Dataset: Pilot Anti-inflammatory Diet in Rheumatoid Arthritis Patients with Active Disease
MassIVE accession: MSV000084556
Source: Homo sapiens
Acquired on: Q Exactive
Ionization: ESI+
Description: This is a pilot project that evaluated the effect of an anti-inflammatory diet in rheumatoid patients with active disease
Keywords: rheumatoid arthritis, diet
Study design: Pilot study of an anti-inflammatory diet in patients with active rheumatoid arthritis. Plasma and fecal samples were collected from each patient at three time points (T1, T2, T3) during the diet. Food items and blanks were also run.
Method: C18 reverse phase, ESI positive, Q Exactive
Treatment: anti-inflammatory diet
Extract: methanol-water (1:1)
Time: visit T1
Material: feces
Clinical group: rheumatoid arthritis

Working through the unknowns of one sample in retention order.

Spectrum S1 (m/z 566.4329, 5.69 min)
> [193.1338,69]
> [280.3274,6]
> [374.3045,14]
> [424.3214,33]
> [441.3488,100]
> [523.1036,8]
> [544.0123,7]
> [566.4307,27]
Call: Ranked ion formulas (unconfirmed): C35H56N3O3+, score 0.09.

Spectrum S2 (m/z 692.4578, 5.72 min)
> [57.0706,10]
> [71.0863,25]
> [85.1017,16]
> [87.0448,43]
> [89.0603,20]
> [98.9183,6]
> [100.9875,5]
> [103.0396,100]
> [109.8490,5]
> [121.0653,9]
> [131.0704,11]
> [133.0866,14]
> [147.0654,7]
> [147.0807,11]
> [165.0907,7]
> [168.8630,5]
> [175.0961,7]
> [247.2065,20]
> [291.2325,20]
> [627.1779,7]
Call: [M+NH4]+ of C35H62O12; a weak lead is CCCCCCCCCc1ccc(OCCOCCOCCOCCOCCOCCOCCOCCOCCOCC(=O)O)cc1 or something close to it. Estimated probability 0.53.
Possible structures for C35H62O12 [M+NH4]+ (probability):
  42% CCCCCCCCCc1ccc(OCCOCCOCCOCCOCCOCCOCCOCCOCCOCC(=O)O)cc1
  6% CCC(C)CCC(CC)c1ccc(OCCOCCOCCOCCOCCOCCOCCOCCOCCOCC(=O)O)cc1
  52% something else
Peak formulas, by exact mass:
  57.0706: C4H9+
  71.0863: C5H11+
  85.1017: C6H13+
  87.0448: C4H7O2+
  89.0603: C4H9O2+
  100.9875: C3HO4+
  103.0396: C4H7O3+
  121.0653: C8H9O+
  131.0704: C6H11O3+
  133.0866: C6H13O3+
  147.0654: C6H11O4+
  147.0807: C10H11O+
  165.0907: C10H13O2+
  175.0961: C8H15O4+
  247.2065: C17H27O+
  291.2325: C19H31O2+

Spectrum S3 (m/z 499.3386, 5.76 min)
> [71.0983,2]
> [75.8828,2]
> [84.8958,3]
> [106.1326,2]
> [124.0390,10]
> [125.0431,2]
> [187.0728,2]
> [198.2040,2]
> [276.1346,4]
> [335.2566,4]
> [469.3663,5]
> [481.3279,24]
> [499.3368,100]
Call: Neutral losses: H2O to 481.3279.

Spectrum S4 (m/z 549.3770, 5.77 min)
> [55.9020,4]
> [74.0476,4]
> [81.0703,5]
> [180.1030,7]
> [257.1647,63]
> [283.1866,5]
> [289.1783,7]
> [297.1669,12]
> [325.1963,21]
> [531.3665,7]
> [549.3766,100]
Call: Ranked ion formulas (unconfirmed): C27H53N2O9+, score 0.12. Neutral losses: H2O to 531.3665. Fragments with one fitting formula: 81.0703 C6H9+.

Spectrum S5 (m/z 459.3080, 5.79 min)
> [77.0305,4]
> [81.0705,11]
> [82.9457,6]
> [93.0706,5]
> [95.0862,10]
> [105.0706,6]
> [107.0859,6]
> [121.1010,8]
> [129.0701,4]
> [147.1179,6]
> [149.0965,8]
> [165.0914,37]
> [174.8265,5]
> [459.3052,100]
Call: Ranked ion formulas (unconfirmed): C26H44NaO5+, score 0.37; C23H43N2O7+, score 0.12. Fragments with one fitting formula: 149.0965 C10H13O+, 147.1179 C11H15+, 129.0701 C10H9+, 121.1010 C9H13+, 107.0859 C8H11+, 105.0706 C8H9+, 95.0862 C7H11+, 93.0706 C7H9+, 81.0705 C6H9+.

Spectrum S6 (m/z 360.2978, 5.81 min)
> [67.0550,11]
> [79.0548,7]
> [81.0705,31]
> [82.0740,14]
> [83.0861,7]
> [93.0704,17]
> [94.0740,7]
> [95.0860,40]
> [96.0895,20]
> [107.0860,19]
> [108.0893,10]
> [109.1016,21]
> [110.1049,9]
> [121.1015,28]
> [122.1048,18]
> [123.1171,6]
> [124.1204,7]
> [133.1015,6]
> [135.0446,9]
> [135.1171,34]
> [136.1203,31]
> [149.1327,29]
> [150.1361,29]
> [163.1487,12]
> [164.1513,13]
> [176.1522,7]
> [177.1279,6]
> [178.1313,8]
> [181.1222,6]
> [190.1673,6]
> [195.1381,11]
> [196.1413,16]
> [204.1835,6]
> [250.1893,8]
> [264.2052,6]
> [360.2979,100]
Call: Tentatively Lithocholic acid, CC(CCC(=O)O)C1CCC2C3CCC4CC(O)CCC4(C)C3CCC12C (C24H40O3, [M+H-H2O]+). The selected precursor is its M+1 isotope peak. Estimated probability 0.51.

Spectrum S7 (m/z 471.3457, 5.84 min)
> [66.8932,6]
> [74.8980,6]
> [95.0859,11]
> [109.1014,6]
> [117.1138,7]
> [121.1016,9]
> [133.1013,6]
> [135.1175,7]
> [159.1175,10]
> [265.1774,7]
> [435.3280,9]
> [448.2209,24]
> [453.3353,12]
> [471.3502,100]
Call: Tentative composition C30H47O4+. Estimated probability 0.55.
Peak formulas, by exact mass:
  95.0859: C7H11+
  109.1014: C8H13+
  121.1016: C9H13+
  133.1013: C10H13+
  135.1175: C10H15+
  159.1175: C12H15+
  435.3280: C30H43O2+ (loss of 2 H2O)
  453.3353: C30H45O3+ (loss of H2O)
  471.3502: precursor

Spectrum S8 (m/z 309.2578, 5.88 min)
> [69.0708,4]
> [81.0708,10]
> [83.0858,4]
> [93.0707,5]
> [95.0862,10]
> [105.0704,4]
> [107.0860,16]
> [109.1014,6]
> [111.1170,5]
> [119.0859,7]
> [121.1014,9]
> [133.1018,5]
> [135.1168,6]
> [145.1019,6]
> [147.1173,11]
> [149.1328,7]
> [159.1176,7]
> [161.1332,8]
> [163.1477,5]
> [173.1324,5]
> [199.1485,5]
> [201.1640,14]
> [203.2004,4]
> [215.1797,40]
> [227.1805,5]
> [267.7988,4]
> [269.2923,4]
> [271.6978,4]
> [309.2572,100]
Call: Tentative composition C23H33+. May be an in-source fragment. Estimated probability 0.82.
Peak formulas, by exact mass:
  69.0708: C5H9+
  81.0708: C6H9+
  83.0858: C6H11+
  93.0707: C7H9+
  95.0862: C7H11+
  105.0704: C8H9+
  107.0860: C8H11+
  109.1014: C8H13+
  111.1170: C8H15+ (loss of C15H18)
  119.0859: C9H11+ (loss of C14H22)
  121.1014: C9H13+ (loss of C14H20)
  133.1018: C10H13+ (loss of C13H20)
  135.1168: C10H15+ (loss of C13H18)
  145.1019: C11H13+ (loss of C12H20)
  147.1173: C11H15+ (loss of C12H18)
  149.1328: C11H17+ (loss of C12H16)
  159.1176: C12H15+ (loss of C11H18)
  161.1332: C12H17+ (loss of C11H16)
  163.1477: C12H19+ (loss of C11H14)
  173.1324: C13H17+ (loss of C10H16)
  199.1485: C15H19+ (loss of C8H14)
  201.1640: C15H21+ (loss of C8H12)
  215.1797: C16H23+ (loss of C7H10)
  227.1805: C17H23+ (loss of C6H10)
  309.2572: precursor

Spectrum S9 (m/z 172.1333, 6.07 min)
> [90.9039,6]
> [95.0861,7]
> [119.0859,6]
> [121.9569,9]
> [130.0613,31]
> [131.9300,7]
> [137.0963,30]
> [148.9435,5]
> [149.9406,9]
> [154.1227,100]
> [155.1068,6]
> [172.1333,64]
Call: Tentatively gabapentin, NCC1(CC(=O)O)CCCCC1 (C9H17NO2, [M+H]+). Class: Carboxylic acids and derivatives. Estimated probability 0.69.
Possible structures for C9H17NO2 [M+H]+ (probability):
  69% gabapentin, NCC1(CC(=O)O)CCCCC1
  31% something else
Peak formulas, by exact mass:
  95.0861: C7H11+ (loss of C2H7NO2)
  119.0859: C9H11+ (loss of 2 H2O + NH3)
  137.0963: C9H13O+ (loss of H2O + NH3)
  154.1227: C9H16NO+ (loss of H2O)
  155.1068: C9H15O2+ (loss of NH3)
  172.1333: precursor

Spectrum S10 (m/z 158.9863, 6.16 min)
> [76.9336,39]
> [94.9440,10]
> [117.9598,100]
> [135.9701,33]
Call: Likely inorganic or metal-containing ion. Estimated probability 0.80.

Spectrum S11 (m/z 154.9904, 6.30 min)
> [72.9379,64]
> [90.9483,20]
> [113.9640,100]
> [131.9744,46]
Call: Likely inorganic or metal-containing ion. Estimated probability 0.80.

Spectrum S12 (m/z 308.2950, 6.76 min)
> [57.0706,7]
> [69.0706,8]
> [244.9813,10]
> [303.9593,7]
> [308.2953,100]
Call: Ion formula C20H38NO+; adduct and structure open.

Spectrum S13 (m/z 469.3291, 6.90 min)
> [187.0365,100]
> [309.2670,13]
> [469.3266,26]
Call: Tentative composition C28H46NaO4+. Estimated probability 0.51.
Peak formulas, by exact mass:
  187.0365: C9H8NaO3+
  469.3266: precursor

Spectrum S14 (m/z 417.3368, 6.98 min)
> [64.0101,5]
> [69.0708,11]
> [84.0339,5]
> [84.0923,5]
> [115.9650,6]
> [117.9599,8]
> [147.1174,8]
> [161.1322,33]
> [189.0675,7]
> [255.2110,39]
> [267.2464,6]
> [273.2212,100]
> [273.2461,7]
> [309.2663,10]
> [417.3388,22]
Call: Likely Tigogenin, CC1CCC2(OC1)OC1CC3C4CCC5CC(O)CCC5(C)C4CCC3(C)C1C2C (C27H44O3, [M+H]+). Class: Prenol lipids. Estimated probability 0.81.
Possible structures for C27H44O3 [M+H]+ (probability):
  81% Tigogenin, CC1CCC2(OC1)OC1CC3C4CCC5CC(O)CCC5(C)C4CCC3(C)C1C2C
  4% CC1CCC2(OC1)OC1CC3C4CCC5CCC(O)CC5(C)C4CCC3(C)C1C2C
  15% something else
Peak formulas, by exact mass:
  69.0708: C5H9+
  147.1174: C11H15+
  161.1322: C12H17+
  255.2110: C19H27+ (loss of C8H18O3)
  273.2212: C19H29O+ (loss of C8H16O2)
  417.3388: precursor

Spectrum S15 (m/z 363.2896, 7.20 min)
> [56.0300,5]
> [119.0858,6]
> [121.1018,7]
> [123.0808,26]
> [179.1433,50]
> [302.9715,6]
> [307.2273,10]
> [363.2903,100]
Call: Ion formula C23H39O3+; adduct and structure open. A better scan would help confirm this. Estimated probability 0.91.
Peak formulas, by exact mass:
  119.0858: C9H11+
  121.1018: C9H13+
  123.0808: C8H11O+
  179.1433: C12H19O+ (loss of C11H20O2)
  307.2273: C19H31O3+ (loss of C4H8)
  363.2903: precursor
